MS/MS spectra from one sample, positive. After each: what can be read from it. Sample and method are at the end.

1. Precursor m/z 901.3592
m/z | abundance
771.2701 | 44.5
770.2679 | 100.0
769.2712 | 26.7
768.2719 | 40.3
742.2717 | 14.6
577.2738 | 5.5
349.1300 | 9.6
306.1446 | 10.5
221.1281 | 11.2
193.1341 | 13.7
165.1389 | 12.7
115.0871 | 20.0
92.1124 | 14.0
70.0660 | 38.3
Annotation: Small ions: 165.1389 C10H17N2+, 115.0871 C5H11N2O+, 70.0660 C4H8N+. Often a marker: 70.0660 (proline immonium); isomers are possible. No confident formula. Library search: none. Retention 13.6 min.

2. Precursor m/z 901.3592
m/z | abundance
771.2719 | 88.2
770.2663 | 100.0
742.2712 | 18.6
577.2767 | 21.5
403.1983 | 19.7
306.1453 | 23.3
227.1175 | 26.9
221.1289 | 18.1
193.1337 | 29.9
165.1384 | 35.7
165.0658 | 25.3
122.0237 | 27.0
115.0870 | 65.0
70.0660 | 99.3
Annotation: Small ions: 115.0870 C5H11N2O+, 70.0660 C4H8N+. Often a marker: 70.0660 (proline immonium); isomers are possible. No confident formula. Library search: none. Retention 13.6 min.

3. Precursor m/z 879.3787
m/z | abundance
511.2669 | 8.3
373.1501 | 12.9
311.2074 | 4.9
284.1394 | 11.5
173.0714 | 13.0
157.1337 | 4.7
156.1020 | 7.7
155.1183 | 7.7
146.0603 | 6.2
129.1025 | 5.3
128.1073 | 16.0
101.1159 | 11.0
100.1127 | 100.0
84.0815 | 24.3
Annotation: Small ions: 155.1183 C8H15N2O+, 128.1073 C7H14NO+, 100.1127 C6H14N+, 84.0815 C5H10N+. Often a marker: 84.0815 (lysine or pipecolate immonium); isomers are possible. No confident formula. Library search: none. Retention 13.6 min.

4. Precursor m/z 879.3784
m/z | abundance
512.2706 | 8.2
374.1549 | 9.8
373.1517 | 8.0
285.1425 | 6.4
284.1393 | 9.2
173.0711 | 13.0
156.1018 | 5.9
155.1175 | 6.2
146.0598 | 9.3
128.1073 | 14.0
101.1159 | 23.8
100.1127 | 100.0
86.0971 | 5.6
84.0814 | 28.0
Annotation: Small ions: 128.1073 C7H14NO+, 100.1127 C6H14N+, 86.0971 C5H12N+, 84.0814 C5H10N+. Often a marker: 84.0814 (lysine or pipecolate immonium); isomers are possible. No confident formula. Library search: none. Retention 13.6 min.

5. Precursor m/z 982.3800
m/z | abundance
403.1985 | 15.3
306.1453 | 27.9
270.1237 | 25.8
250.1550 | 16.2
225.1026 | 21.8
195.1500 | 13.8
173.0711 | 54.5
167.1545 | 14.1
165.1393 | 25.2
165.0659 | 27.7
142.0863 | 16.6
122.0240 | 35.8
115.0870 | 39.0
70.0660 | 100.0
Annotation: Small ions: 167.1545 C10H19N2+, 165.1393 C10H17N2+, 115.0870 C5H11N2O+, 70.0660 C4H8N+. Often a marker: 70.0660 (proline immonium); isomers are possible. No confident formula. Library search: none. Retention 13.6 min.

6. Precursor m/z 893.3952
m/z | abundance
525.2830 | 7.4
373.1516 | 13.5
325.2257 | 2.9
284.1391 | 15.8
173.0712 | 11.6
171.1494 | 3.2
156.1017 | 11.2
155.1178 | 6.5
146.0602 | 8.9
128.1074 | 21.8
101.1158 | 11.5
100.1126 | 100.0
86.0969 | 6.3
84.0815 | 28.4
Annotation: Small ions: 128.1074 C7H14NO+, 100.1126 C6H14N+, 86.0969 C5H12N+, 84.0815 C5H10N+. Often a marker: 84.0815 (lysine or pipecolate immonium); isomers are possible. No confident formula. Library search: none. Retention 13.7 min.

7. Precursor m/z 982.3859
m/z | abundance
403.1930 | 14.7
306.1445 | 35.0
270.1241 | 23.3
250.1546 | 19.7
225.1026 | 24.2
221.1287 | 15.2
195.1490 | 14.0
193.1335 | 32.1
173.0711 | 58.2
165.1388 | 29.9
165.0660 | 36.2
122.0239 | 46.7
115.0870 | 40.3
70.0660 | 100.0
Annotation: Small ions: 165.1388 C10H17N2+, 115.0870 C5H11N2O+, 70.0660 C4H8N+. Often a marker: 70.0660 (proline immonium); isomers are possible. No confident formula. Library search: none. Retention 13.7 min.

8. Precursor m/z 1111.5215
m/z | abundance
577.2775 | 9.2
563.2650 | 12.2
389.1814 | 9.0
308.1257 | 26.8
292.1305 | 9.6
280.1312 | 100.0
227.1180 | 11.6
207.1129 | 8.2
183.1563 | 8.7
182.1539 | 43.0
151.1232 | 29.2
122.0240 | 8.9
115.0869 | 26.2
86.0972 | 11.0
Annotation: Small ions: 151.1232 C9H15N2+, 115.0869 C5H11N2O+, 86.0972 C5H12N+. No confident formula. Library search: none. Retention 13.7 min.

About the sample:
Source: Theonella swinhoei
Instrument: Q Exactive
Preparation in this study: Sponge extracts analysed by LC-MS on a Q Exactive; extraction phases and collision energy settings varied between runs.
Study: Theonella swinhoei (white chemotype)
MassIVE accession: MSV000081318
